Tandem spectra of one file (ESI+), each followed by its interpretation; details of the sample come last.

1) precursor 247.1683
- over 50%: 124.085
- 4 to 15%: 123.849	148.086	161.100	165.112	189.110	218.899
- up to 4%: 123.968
Ion formula probably C12H19N6+. This scan alone may not settle the call. Some main peaks are unassigned, so the spectrum may be mixed. Eluted at 540 s.

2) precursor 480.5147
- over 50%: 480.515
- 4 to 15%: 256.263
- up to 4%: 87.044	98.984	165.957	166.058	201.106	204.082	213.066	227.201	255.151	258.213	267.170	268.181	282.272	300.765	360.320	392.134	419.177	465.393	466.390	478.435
Ion formula probably C32H66NO+. Eluted at 568 s.

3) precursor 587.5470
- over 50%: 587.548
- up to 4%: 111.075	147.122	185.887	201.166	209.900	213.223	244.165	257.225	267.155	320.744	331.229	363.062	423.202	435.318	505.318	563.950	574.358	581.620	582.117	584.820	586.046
Ion formula probably C36H72N2NaO2+. This ion alone may not settle the call. Eluted at 544 s.

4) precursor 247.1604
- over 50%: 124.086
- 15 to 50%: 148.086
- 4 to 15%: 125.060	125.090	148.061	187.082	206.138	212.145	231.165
Possibly a dimer of the ion at 124.086. No confident formula. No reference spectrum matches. Eluted at 463 s.

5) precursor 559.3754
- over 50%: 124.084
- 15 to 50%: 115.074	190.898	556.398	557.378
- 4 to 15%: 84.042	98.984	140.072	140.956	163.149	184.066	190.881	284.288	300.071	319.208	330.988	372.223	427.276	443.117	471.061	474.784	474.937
No confident formula. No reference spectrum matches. Eluted at 526 s.

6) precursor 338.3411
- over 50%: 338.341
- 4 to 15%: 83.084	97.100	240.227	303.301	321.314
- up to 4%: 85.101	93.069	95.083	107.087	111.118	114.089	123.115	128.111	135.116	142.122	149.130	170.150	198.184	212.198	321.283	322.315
Likely the lipid FA 22:1 amide (C22H43NO, [M+H]+). Eluted at 503 s.

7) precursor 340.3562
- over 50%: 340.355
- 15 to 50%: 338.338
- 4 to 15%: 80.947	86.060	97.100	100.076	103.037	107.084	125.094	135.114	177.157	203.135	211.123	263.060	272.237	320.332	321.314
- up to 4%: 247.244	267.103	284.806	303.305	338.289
Ion formula probably C22H46NO+. This scan alone may not settle the call. Eluted at 535 s.

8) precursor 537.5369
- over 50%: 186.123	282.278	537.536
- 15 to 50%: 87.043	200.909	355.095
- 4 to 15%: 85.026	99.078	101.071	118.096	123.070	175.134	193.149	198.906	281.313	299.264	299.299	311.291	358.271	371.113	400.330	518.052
Ion formula probably C34H69N2O2+. Eluted at 522 s.

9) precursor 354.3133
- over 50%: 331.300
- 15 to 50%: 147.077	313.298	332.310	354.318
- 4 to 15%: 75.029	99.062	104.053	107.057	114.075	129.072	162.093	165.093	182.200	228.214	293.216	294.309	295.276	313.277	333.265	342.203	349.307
The ion is C23H41NNa+. This ion alone may not settle the call. Some main peaks are unassigned, so the spectrum may be mixed. Eluted at 466 s.

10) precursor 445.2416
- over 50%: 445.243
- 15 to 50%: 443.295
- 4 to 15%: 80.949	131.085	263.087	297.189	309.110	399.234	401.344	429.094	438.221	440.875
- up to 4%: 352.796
Precursor loses CH2O2 to 399.234. Small ions: 131.085 C10H11+. No confident formula. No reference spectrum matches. Eluted at 544 s.

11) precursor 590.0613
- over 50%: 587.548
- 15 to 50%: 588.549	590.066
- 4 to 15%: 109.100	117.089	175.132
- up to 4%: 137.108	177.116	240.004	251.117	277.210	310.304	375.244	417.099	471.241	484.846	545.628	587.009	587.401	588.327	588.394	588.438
Likely inorganic or metal-containing ion. This scan alone may not settle the call. Eluted at 549 s.

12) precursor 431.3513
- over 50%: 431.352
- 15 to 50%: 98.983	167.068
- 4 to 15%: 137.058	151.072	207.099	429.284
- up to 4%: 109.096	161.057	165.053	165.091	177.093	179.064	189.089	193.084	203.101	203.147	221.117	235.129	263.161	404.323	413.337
The ion is C28H47O3+. This scan alone may not settle the call. Eluted at 553 s.

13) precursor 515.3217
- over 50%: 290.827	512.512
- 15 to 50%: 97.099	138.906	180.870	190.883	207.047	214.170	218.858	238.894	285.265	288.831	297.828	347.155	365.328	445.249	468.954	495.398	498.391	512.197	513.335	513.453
Ion formula probably C27H47O9+. This scan alone may not settle the call. Eluted at 579 s.

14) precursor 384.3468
- over 50%: 338.342 [C22H44NO+]
- 15 to 50%: 339.345
- 4 to 15%: 95.069	135.114	170.157	241.232	321.311	334.170	378.802	382.448
- up to 4%: 107.081	149.128	212.202	221.171	268.195	303.262	322.311	326.105	338.273	338.396	367.226	382.280
C23H46NO3+; most likely C23H45NO3 as [M+H]+. No structure assigned. This scan alone may not settle the call. Eluted at 462 s.

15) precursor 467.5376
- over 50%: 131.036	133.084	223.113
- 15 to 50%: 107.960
Ion formula probably C32H68N+. The selected precursor is its M+1 isotope peak. Eluted at 504 s.

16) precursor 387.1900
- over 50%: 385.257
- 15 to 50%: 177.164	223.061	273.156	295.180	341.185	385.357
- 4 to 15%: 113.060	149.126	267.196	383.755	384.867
Precursor loses CH2O2 to 341.185. Small ions: 113.060 C6H9O2+. No confident formula. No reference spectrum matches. Eluted at 554 s.

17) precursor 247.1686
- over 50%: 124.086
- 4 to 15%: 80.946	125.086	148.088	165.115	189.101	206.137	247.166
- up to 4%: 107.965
Ion formula probably C16H23O2+. This scan alone may not settle the call. Some main peaks are unassigned, so the spectrum may be mixed. Eluted at 565 s.

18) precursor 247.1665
- over 50%: 124.086 [C6H10N3+]
- 4 to 15%: 125.088	148.087 [C8H10N3+]	165.110	206.145	247.164 [C12H19N6+ (precursor)]
- up to 4%: 98.985	229.082
Ion formula probably C12H19N6+. This scan alone may not settle the call. Eluted at 494 s.

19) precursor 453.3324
- over 50%: 187.035 [C4H12O6P+]	453.334 [C23H50O6P+ (precursor)]
- 4 to 15%: 98.981
- up to 4%: 87.044 [C4H7O2+]	133.085	140.068	145.087	163.072	186.992	188.031	188.054	190.896	206.031	239.964	256.298	283.120	284.820	305.209	407.225	415.235	434.722	435.361
Ion formula probably C23H50O6P+. This scan alone may not settle the call. Eluted at 549 s.
Ranked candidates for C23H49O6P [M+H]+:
  2,3-dihydroxypropyl icosyl hydrogen phosphate, CCCCCCCCCCCCCCCCCCCCOP(=O)(O)OCC(O)CO 8%
  CC(C)(CCCCCO)CCCCOCCCCC(C)(C)CCCCOP(=O)(O)O 3%
  none of these 89%

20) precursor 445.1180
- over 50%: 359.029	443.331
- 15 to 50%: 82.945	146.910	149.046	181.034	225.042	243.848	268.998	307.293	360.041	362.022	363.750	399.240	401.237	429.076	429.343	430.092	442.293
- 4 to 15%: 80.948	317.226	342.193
Ion formula probably C20H26KN2O5S+. This scan alone may not settle the call. Eluted at 520 s.

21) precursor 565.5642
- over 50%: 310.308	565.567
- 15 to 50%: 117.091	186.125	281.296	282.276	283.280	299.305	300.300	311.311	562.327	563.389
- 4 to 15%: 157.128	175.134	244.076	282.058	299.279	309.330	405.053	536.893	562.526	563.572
Ion formula probably C36H73N2O2+. This scan alone may not settle the call. Eluted at 531 s.

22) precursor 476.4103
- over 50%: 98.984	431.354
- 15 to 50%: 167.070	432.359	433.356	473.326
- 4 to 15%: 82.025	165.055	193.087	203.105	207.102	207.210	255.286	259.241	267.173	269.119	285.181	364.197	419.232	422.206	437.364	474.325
Ion formula probably C30H54NO3+. Eluted at 553 s.

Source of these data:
Instrument: maXis
Study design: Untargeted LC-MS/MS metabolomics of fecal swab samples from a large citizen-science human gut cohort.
Run type: blank
Title: AmericanGut3K dataset
Tags: Fecal
Repository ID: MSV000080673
